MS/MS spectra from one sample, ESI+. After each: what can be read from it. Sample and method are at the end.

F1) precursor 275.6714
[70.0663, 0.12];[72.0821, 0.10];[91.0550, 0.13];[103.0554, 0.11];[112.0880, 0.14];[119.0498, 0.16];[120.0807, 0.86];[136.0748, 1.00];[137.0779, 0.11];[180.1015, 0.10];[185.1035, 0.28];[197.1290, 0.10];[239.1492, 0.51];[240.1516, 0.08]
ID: Formula: undetermined. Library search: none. Eluted at 3.2 min.

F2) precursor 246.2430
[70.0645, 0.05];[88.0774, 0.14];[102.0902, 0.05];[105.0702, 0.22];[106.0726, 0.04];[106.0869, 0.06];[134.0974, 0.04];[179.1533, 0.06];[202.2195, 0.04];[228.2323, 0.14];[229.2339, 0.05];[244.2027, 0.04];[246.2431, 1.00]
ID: Composition C14H32NO2+; not identified further. Eluted at 5.1 min.

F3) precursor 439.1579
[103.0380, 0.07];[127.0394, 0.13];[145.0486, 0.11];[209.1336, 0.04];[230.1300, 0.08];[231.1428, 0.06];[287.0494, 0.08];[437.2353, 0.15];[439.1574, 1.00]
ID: Tentative composition C19H28NaO10+. This ion alone may not settle the call. Eluted at 3.5 min.

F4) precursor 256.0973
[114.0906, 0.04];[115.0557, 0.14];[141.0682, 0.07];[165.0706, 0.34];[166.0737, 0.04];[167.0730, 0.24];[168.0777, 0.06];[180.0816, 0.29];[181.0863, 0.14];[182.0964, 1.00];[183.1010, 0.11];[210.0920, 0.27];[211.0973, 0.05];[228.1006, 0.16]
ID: Tentatively O=Cc1ccc2n1C(Cc1ccccc1)C(=O)OC2 (C15H13NO3, [M+H]+). Eluted at 4.5 min.
Peaks: m/z 165.0706 C13H9+ loss of C2H5NO3; m/z 167.0730 C12H9N+•; m/z 180.0816 C13H10N+ loss of C2H4O3; m/z 182.0964 C13H12N+ loss of C2H2O3; m/z 210.0920 C14H12NO+ loss of CH2O2
Chance of each structure for C15H13NO3 [M+H]+: O=Cc1ccc2n1C(Cc1ccccc1)C(=O)OC2: 55%; O=C(O)Cc1cc2c([nH]1)C(=O)c1ccccc1CC2: 4%; not listed: 41%

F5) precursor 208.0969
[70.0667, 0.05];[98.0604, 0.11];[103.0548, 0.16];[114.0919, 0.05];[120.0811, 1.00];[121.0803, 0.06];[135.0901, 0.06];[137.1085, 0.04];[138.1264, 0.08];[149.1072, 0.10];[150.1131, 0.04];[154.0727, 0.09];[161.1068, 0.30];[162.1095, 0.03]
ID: Likely N-acetylphenylalanine, CC(=O)NC(Cc1ccccc1)C(=O)O (C11H13NO3, [M+H]+). Class: Carboxylic acids and derivatives. Eluted at 3.4 min.
Peaks: m/z 98.0604 C5H8NO+; m/z 103.0548 C8H7+; m/z 120.0811 C8H10N+ phenylalanine immonium
Chance of each structure for C11H13NO3 [M+H]+: N-acetylphenylalanine, CC(=O)NC(Cc1ccccc1)C(=O)O: 73%; not listed: 27%

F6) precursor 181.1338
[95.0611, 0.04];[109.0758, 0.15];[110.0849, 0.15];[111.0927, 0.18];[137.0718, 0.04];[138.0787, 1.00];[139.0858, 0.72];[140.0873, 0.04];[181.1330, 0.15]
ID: Tentative composition C10H17N2O+. The call may need more than this one scan. Eluted at 4.0 min.
Peaks: m/z 109.0758 C6H9N2+ loss of C4H8O; m/z 111.0927 C6H11N2+ loss of C4H6O; m/z 138.0787 C7H10N2O+•; m/z 181.1330 C10H17N2O+ precursor
Chance of each structure for C10H16N2O [M+H]+: 5,6-dimethyl-3-(2-methylpropyl)-1H-pyrazin-2-one, Cc1nc(CC(C)C)c(=O)[nH]c1C: 7%; 1,6-dimethyl-3-(2-methylpropyl)pyrazin-2-one, Cc1cnc(CC(C)C)c(=O)n1C: 3%; not listed: 90%

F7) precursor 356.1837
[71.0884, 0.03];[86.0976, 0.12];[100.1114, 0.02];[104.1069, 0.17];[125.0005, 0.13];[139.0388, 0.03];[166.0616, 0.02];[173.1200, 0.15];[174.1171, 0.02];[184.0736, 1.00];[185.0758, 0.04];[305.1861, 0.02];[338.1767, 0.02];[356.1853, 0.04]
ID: Probably LPC 6:0, C14H30NO7P, as [M+H]+. Eluted at 3.4 min.
Peaks: m/z 104.1069 C5H14NO+; m/z 125.0005 C2H6O4P+; m/z 173.1200 C12H15N+•; m/z 184.0736 C5H15NO4P+; m/z 356.1853 C14H31NO7P+ precursor

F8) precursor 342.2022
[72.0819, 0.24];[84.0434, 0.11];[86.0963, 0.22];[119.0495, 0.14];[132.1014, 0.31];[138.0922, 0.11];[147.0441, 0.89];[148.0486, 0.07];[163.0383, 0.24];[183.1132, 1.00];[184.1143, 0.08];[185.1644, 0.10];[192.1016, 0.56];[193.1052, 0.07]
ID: Likely formula C16H27N3O5 ([M+H]+, ion C16H28N3O5+). A better scan would help confirm this. Eluted at 3.7 min.
Peaks: m/z 72.0819 C4H10N+; m/z 86.0963 C5H12N+; m/z 119.0495 C8H7O+; m/z 132.1014 C6H14NO2+; m/z 138.0922 C8H12NO+; m/z 147.0441 C9H7O2+; m/z 183.1132 C9H15N2O2+; m/z 185.1644 C10H21N2O+; m/z 192.1016 C11H14NO2+
Chance of each structure for C16H27N3O5 [M+H]+: CC(C)CC(NC(=O)C(NC(=O)C1CCC(=O)N1)C(C)C)C(=O)O (in silico): 7%; CCC(C)C(NC(=O)C(NC(=O)C1CCC(=O)N1)C(C)C)C(=O)O (in silico): 3%; not listed: 90%

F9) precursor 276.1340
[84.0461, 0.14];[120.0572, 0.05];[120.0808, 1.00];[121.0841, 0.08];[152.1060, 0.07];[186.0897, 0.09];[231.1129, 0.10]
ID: Composition C14H18N3O3+; not identified further. Class: Carboxylic acids and derivatives. A better scan would help confirm this. Eluted at 1.3 min.
Peaks: m/z 120.0808 C8H10N+; m/z 231.1129 C13H15N2O2+ loss of CH3NO
Chance of each structure for C14H17N3O3 [M+H]+: Cyclo(S-Phe-S-Gln), NC(=O)CCC1NC(=O)C(Cc2ccccc2)NC1=O: 30%; not listed: 70%

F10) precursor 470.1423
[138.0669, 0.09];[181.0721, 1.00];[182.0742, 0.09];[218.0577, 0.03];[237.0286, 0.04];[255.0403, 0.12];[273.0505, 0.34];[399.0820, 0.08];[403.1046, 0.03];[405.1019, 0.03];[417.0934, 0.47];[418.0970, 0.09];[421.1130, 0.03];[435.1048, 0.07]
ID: Ranked ion formulas (unconfirmed): C20H28N3O6S2+ 0.32. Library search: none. Eluted at 0.7 min.

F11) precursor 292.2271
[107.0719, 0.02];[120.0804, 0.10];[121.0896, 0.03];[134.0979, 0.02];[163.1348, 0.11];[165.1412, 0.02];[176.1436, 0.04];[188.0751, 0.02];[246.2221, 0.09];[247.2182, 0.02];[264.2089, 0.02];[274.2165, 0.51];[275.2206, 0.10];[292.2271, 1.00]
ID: Likely formula C18H29NO2 ([M+H]+, ion C18H30NO2+). A better scan would help confirm this. Eluted at 4.8 min.
Peaks: m/z 120.0804 C8H10N+; m/z 176.1436 C12H18N+; m/z 246.2221 C17H28N+ loss of CH2O2; m/z 274.2165 C18H28NO+ loss of H2O; m/z 292.2271 C18H30NO2+ precursor

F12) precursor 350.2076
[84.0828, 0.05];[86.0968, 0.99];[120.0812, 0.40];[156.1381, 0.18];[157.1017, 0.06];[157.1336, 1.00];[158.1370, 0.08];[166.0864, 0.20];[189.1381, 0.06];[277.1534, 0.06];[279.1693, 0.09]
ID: [M+H]+ of C18H27N3O4; a weak lead is Ile-Ala-Phe, CCC(C)C(N)C(=O)NC(C)C(=O)NC(Cc1ccccc1)C(=O)O or something close to it. Class: Polypeptides. Eluted at 3.7 min.
Peaks: m/z 86.0968 C5H12N+; m/z 120.0812 C8H10N+; m/z 156.1381 C9H18NO+; m/z 157.1017 C12H13+; m/z 157.1336 C8H17N2O+; m/z 166.0864 C9H12NO2+; m/z 189.1381 C12H17N2+
Chance of each structure for C18H27N3O4 [M+H]+: Ile-Ala-Phe, CCC(C)C(N)C(=O)NC(C)C(=O)NC(Cc1ccccc1)C(=O)O: 70%; Leu-Ala-Phe, CC(C)CC(N)C(=O)NC(C)C(=O)NC(Cc1ccccc1)C(=O)O: 6%; not listed: 24%

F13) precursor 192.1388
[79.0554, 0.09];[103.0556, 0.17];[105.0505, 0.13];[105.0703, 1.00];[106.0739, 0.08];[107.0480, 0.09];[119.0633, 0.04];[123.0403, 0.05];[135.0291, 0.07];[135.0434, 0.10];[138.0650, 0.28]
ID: Composition C12H18NO+; not identified further. A better scan would help confirm this. Eluted at 4.8 min.
Peaks: m/z 105.0703 C8H9+ loss of C4H9NO

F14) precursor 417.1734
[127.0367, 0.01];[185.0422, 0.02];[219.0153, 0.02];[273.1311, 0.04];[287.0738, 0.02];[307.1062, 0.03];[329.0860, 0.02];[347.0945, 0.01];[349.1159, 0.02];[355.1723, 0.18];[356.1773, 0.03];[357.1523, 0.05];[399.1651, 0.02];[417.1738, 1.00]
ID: [M+Na]+ of C17H30O10; a weak lead is CCCC(C)OC1OC(COC(=O)CC(C)(O)CC(=O)O)C(O)C(O)C1O or something close to it. Class: Saccharolipids. Eluted at 3.9 min.
Peaks: m/z 127.0367 C4H8NaO3+; m/z 185.0422 C6H10NaO5+; m/z 273.1311 C11H22NaO6+; m/z 287.0738 C10H16NaO8+; m/z 329.0860 C12H18NaO9+ loss of C5H12O; m/z 347.0945 C12H20NaO10+ loss of C5H10; m/z 355.1723 C16H28NaO7+ loss of CH2O3; m/z 357.1523 C15H26NaO8+ loss of C2H4O2; m/z 417.1738 C17H30NaO10+ precursor
Chance of each structure for C17H30O10 [M+Na]+: CCCC(C)OC1OC(COC(=O)CC(C)(O)CC(=O)O)C(O)C(O)C1O: 60%; not listed: 40%

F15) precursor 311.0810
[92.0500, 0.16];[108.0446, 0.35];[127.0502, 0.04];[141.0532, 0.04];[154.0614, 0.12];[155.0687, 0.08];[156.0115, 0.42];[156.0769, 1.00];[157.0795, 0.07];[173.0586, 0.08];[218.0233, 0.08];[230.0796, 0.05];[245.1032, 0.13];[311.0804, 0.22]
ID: Likely Sulfadimethoxine, COc1cc(NS(=O)(=O)c2ccc(N)cc2)nc(OC)n1 (C12H14N4O4S, [M+H]+). Class: Benzene and substituted derivatives. Eluted at 4.4 min.
Peaks: m/z 92.0500 C6H6N+ from *c1ccc(N)cc1; m/z 108.0446 C6H6NO+; m/z 127.0502 C5H7N2O2+; m/z 154.0614 C6H8N3O2+ from *Nc1cc(OC)nc(OC)n1; m/z 156.0115 C6H6NO2S+ from *S(=O)(=O)c1ccc(N)cc1; m/z 156.0769 C6H10N3O2+ from *Nc1cc(OC)nc(OC)n1; m/z 218.0233 C6H8N3O4S+ from *S(=O)(=O)Nc1cc(OC)nc(OC)n1; m/z 245.1032 C12H13N4O2+ loss of H2O2S; m/z 311.0804 C12H15N4O4S+ precursor
Chance of each structure for C12H14N4O4S [M+H]+: Sulfadimethoxine, COc1cc(NS(=O)(=O)c2ccc(N)cc2)nc(OC)n1: 79%; sulphamoprine, COc1cc(OC)nc(NS(=O)(=O)c2ccc(N)cc2)n1: 9%; Sulfadoxine, COc1ncnc(NS(=O)(=O)c2ccc(N)cc2)c1OC: 5%; not listed: 7%

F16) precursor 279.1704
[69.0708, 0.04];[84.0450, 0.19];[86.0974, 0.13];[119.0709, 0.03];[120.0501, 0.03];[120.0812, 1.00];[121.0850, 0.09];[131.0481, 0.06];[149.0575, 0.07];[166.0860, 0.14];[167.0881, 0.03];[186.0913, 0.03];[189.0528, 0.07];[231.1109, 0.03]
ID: [M+H]+ of C15H22N2O3; a weak lead is H-Phe-Leu-OH, CC(C)CC(NC(=O)C(N)Cc1ccccc1)C(=O)O or something close to it. Class: Carboxylic acids and derivatives. Eluted at 3.4 min.
Peaks: m/z 84.0450 C4H6NO+; m/z 86.0974 C5H12N+; m/z 120.0812 C8H10N+; m/z 166.0860 C9H12NO2+

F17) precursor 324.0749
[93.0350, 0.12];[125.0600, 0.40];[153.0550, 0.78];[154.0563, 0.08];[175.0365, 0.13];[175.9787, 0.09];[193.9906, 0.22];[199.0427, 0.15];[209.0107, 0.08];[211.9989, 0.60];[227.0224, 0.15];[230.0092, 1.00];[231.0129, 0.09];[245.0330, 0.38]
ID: By mass alone: 153.0550 C8H9O3+, 125.0600 C7H9O2+. Ranked ion formulas (unconfirmed): C11H18NO8S+ 0.24. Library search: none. Eluted at 2.9 min.

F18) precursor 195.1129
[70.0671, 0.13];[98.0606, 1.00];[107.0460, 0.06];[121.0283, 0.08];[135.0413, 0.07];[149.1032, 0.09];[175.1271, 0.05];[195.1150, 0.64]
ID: Possibly a dimer of the ion at 98.0606. By mass alone: 98.0606 C5H8NO+. Ranked ion formulas (unconfirmed): C10H15N2O2+ 0.26. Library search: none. Eluted at 0.9 min.

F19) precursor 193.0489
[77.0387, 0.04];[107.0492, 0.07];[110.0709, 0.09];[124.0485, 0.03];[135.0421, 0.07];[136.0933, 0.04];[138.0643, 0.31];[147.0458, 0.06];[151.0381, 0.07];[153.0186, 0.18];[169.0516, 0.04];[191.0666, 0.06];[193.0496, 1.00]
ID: Tentative composition C10H9O4+. A better scan would help confirm this. Eluted at 4.2 min.

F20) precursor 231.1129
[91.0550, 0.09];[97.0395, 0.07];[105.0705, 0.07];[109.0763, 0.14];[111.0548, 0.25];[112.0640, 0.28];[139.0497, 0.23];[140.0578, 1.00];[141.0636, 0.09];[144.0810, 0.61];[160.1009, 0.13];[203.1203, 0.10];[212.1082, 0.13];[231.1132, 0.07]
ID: Likely formula C13H14N2O2 ([M+H]+, ion C13H15N2O2+). Eluted at 3.6 min.
Peaks: m/z 91.0550 C7H7+; m/z 97.0395 C4H5N2O+; m/z 105.0705 C8H9+; m/z 109.0763 C6H9N2+; m/z 111.0548 C5H7N2O+; m/z 139.0497 C6H7N2O2+ loss of C7H8; m/z 140.0578 C6H8N2O2+•; m/z 144.0810 C10H10N+ loss of C3H5NO2; m/z 231.1132 C13H15N2O2+ precursor

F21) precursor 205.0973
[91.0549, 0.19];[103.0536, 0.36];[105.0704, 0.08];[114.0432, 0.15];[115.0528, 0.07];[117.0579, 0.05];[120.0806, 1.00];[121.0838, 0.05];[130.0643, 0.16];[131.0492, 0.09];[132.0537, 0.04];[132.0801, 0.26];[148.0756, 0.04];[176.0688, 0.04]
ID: [M+H]+ of C11H12N2O2; a weak lead is O=C1CNC(=O)C(Cc2ccccc2)N1 or something close to it. Class: Carboxylic acids and derivatives. Eluted at 1.5 min.
Peaks: m/z 91.0549 C7H7+; m/z 103.0536 C8H7+; m/z 105.0704 C8H9+; m/z 120.0806 C8H10N+ loss of C3H3NO2; m/z 131.0492 C9H7O+ loss of C2H6N2O; m/z 132.0801 C9H10N+ loss of C2H3NO2; m/z 148.0756 C9H10NO+ loss of C2H3NO
Chance of each structure for C11H12N2O2 [M+H]+: O=C1CNC(=O)C(Cc2ccccc2)N1: 54%; not listed: 46%

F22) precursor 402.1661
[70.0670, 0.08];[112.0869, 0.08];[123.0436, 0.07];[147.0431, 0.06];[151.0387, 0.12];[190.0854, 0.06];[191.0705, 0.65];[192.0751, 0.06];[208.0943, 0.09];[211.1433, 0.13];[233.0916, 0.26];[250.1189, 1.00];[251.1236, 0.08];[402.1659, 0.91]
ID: Likely formula C20H23N3O6 ([M+H]+, ion C20H24N3O6+). Eluted at 3.4 min.
Peaks: m/z 112.0869 C5H10N3+; m/z 123.0436 C7H7O2+; m/z 151.0387 C8H7O3+; m/z 191.0705 C11H11O3+; m/z 233.0916 C12H13N2O3+; m/z 250.1189 C12H16N3O3+; m/z 402.1659 C20H24N3O6+ precursor

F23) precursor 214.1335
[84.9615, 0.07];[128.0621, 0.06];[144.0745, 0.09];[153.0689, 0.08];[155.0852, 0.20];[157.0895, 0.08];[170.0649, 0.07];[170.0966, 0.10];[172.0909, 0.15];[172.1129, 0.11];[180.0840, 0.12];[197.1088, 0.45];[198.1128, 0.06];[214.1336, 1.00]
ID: Composition C13H16N3+; not identified further. A better scan would help confirm this. Eluted at 4.1 min.

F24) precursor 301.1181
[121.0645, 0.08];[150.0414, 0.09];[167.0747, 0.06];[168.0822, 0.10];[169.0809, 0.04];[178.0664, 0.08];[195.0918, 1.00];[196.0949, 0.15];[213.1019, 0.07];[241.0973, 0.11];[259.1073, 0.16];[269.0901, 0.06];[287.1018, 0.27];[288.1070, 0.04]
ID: Losses from the precursor: C2H2O to 259.1073, C2H4O2 to 241.0973. Ranked ion formulas (unconfirmed): C16H17N2O4+ 0.52. If right, neutral C16H16N2O4, [M+H]+. Under C16H17N2O4+: main product ions: 259.1073 C14H15N2O3+, 241.0973 C14H13N2O2+, 213.1019 C13H13N2O+, 195.0918 C13H11N2+, 178.0664 C13H8N+, 121.0645 C8H9O+. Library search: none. Eluted at 4.5 min.

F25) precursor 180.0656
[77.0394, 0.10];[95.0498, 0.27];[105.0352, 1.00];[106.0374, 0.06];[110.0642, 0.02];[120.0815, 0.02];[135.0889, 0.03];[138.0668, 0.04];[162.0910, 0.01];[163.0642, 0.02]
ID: Composition C9H10NO3+; not identified further. A better scan would help confirm this. Some main peaks are unassigned, so the spectrum may be mixed. Eluted at 1.6 min.

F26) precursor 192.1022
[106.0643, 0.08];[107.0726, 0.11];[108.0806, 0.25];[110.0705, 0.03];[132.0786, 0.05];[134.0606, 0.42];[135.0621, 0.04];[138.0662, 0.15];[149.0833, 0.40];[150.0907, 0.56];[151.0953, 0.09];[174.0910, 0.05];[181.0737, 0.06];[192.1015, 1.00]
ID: Composition C11H14NO2+; not identified further. A better scan would help confirm this. Eluted at 2.8 min.
Peaks: m/z 106.0643 C7H8N+ loss of C4H6O2; m/z 107.0726 C7H9N+•; m/z 108.0806 C7H10N+ loss of C4H4O2; m/z 134.0606 C8H8NO+ loss of C3H6O; m/z 149.0833 C9H11NO+•; m/z 150.0907 C9H12NO+ loss of C2H2O; m/z 174.0910 C11H12NO+ loss of H2O; m/z 192.1015 C11H14NO2+ precursor

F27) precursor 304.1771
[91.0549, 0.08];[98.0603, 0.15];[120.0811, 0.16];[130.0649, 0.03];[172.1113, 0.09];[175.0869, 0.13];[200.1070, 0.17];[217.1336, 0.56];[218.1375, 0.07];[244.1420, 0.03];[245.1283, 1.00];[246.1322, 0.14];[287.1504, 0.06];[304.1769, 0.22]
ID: Likely N=C(N)NCCCC1NC(=O)C(Cc2ccccc2)NC1=O or a close isomer (C15H21N5O2, [M+H]+). Class: Carboxylic acids and derivatives. Eluted at 1.0 min.
Peaks: m/z 91.0549 C7H7+; m/z 98.0603 C5H8NO+; m/z 120.0811 C8H10N+; m/z 175.0869 C10H11N2O+; m/z 200.1070 C13H14NO+; m/z 217.1336 C13H17N2O+ loss of C2H5N3O; m/z 245.1283 C14H17N2O2+ loss of CH5N3; m/z 287.1504 C15H19N4O2+ loss of NH3; m/z 304.1769 C15H22N5O2+ precursor
Chance of each structure for C15H21N5O2 [M+H]+: N=C(N)NCCCC1NC(=O)C(Cc2ccccc2)NC1=O: 79%; not listed: 21%

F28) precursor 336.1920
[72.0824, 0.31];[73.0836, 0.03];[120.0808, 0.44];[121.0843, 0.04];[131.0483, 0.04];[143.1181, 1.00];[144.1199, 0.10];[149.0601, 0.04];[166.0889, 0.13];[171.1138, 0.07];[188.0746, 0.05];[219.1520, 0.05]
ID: [M+H]+ of C17H25N3O4; a weak lead is Ala-Val-Phe, CC(N)C(=O)NC(C(=O)NC(Cc1ccccc1)C(=O)O)C(C)C or something close to it. Class: Polypeptides. Eluted at 3.5 min.
Peaks: m/z 120.0808 C8H10N+; m/z 143.1181 C7H15N2O+; m/z 171.1138 C8H15N2O2+
Chance of each structure for C17H25N3O4 [M+H]+: Ala-Val-Phe, CC(N)C(=O)NC(C(=O)NC(Cc1ccccc1)C(=O)O)C(C)C: 25%; Val-Ala-Phe, CC(NC(=O)C(N)C(C)C)C(=O)NC(Cc1ccccc1)C(=O)O: 7%; not listed: 68%

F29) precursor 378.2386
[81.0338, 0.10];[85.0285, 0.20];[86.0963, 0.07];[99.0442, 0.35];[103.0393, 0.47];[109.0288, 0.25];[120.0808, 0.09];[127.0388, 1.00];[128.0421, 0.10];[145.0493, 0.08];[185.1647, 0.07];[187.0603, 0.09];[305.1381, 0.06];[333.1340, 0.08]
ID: Tentative composition C20H32N3O4+. Eluted at 3.9 min.
Peaks: m/z 81.0338 C5H5O+; m/z 85.0285 C4H5O2+; m/z 86.0963 C5H12N+; m/z 99.0442 C5H7O2+; m/z 103.0393 C4H7O3+; m/z 109.0288 C6H5O2+; m/z 120.0808 C8H10N+; m/z 127.0388 C6H7O3+; m/z 145.0493 C6H9O4+; m/z 185.1647 C10H21N2O+

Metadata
Source given for the study: food metagenome
Acquired on: maXis
Study design: Global FoodOmics survey of thousands of food and beverage samples, ethanol-extracted and profiled by untargeted LC-MS/MS. It includes a cider fermentation time series of apple juice and skin sampled over fermentation days across orchards and apple varieties.
Sample: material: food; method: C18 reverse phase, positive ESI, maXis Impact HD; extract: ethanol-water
Dataset: GFOP - Food - Plate1-26;28
